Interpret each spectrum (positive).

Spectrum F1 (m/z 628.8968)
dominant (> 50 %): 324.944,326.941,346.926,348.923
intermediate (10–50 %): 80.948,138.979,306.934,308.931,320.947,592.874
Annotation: Likely inorganic or metal-containing ion. Retention time: 4.0 min.

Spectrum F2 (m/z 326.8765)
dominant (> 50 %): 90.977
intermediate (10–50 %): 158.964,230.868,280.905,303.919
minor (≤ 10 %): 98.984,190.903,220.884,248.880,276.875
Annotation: Probably not a sample metabolite as such: salt cluster ion, C2H6O6Cl2Na4K+. Retention time: 8.1 min.

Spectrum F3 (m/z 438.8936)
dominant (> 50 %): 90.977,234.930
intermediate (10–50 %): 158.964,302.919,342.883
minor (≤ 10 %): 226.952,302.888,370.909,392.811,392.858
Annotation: Likely inorganic or metal-containing ion. Retention time: 0.6 min.

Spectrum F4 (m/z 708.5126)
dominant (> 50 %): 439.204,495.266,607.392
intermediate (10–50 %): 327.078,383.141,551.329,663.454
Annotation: Neutral losses: C2H7N to 663.454. Tentative formulas, best first: C44H71NO4P+ (score 0.12, explains 100%). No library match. Retention time: 6.7 min.

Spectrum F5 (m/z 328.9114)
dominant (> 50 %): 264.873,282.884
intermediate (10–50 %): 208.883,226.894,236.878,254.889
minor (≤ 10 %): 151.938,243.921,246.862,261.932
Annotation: Likely inorganic or metal-containing ion. Retention time: 8.1 min.

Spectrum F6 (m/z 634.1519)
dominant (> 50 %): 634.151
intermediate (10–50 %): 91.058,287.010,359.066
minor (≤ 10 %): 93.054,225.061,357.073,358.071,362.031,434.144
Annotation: Low-mass fragments fit 93.054 C3H9O3+. Formula: undetermined. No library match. Retention time: 6.8 min.

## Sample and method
Mass spectrometer: Q Exactive
Study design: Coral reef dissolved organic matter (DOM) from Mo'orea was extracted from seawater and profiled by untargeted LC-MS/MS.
Method: Q Exactive LC-MS/MS, PPL extract
Run type: blank
Project: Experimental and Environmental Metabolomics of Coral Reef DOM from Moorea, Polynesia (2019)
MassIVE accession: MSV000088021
